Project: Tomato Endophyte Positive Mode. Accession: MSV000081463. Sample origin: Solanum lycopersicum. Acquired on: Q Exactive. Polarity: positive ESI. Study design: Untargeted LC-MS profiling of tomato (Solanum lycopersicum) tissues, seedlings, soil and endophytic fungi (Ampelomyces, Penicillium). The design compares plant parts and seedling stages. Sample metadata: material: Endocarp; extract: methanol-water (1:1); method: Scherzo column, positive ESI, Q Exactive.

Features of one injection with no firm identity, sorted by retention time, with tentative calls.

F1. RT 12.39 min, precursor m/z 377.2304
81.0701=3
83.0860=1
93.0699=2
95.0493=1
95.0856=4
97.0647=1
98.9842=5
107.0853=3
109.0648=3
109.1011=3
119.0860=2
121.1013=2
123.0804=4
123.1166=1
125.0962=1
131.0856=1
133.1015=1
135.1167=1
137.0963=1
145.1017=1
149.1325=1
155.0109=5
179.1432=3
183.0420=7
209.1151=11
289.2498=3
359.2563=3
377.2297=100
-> Fragment formulas: 209.1151 C10H18NaO3+, 95.0856 C7H11+. Tentative composition C20H34NaO5+. Confidence 0.82.

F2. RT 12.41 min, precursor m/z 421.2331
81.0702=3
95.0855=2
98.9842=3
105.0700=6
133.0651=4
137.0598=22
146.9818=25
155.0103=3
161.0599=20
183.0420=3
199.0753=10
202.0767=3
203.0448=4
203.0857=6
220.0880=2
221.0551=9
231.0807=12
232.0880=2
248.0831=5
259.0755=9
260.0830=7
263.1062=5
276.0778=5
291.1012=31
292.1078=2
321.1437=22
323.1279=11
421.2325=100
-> Composition C18H39NaO7P+; not identified further. Class: Organic phosphoric acids and derivatives. A better scan would help confirm this. Confidence 0.98.

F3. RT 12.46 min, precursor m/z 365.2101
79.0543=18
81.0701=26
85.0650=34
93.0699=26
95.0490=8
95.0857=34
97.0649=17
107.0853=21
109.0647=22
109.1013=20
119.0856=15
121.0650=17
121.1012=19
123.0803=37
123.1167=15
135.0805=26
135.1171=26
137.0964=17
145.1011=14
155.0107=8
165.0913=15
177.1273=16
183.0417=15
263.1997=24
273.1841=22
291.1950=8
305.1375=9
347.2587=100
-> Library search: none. No formula scored well. Low-mass fragments fit 135.1171 C10H15+, 135.0805 C9H11O+, 95.0857 C7H11+, 93.0699 C7H9+, 85.0650 C5H9O+.

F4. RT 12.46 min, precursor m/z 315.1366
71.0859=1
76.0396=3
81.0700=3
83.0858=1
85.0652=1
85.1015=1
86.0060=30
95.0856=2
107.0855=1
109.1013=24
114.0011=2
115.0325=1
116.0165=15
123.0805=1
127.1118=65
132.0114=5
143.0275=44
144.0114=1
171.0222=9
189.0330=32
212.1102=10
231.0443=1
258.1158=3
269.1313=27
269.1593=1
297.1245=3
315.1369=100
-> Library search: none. Tentative formulas, best first: C14H23N2O4S+ 0.75. If right, neutral C14H22N2O4S, [M+H]+. If C14H23N2O4S+: fragment formulas: 269.1313 C13H21N2O2S+, 189.0330 C6H9N2O3S+, 143.0275 C5H7N2OS+, 127.1118 C8H15O+, 109.1013 C8H13+, 86.0060 C3H4NS+. Losses from the precursor: CH2O2 to 269.1313.

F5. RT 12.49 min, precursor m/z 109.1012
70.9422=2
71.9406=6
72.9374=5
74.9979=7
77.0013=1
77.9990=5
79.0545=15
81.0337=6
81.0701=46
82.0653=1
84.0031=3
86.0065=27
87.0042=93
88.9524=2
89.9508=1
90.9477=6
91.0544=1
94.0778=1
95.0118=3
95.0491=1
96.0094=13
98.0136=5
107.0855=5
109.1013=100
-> Fragments: 81.0701 C6H9+, 79.0545 C6H7+. Composition C8H13+; not identified further.

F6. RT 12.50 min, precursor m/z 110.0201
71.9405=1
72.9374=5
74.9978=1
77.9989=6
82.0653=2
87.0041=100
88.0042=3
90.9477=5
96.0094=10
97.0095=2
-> Likely magnesium adduct ion: MgC2H4N3O+. Confidence 0.92.

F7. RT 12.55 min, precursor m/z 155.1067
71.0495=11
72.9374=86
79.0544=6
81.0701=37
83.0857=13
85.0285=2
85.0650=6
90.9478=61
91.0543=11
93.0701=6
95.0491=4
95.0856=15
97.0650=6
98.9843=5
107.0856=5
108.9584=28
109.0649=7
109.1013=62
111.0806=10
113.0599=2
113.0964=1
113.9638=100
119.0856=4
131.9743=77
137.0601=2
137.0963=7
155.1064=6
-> Peaks explained: 109.1013 C8H13+, 95.0856 C7H11+, 91.0543 C7H7+, 83.0857 C6H11+, 81.0701 C6H9+, 71.0495 C4H7O+. C9H15O2+; most likely C9H14O2 as [M+H]+. No structure assigned. Some main peaks are unassigned, so the spectrum may be mixed.

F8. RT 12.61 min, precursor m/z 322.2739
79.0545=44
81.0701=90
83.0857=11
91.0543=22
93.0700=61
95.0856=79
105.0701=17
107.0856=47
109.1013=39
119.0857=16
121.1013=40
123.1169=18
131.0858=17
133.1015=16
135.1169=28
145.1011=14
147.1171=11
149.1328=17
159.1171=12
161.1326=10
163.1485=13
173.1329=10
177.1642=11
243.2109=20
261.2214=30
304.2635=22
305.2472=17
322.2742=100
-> Main product ions: 95.0856 C7H11+, 81.0701 C6H9+. Tentatively the lipid NAE 18:3 (C20H35NO2, [M+H]+). Confidence 0.58.
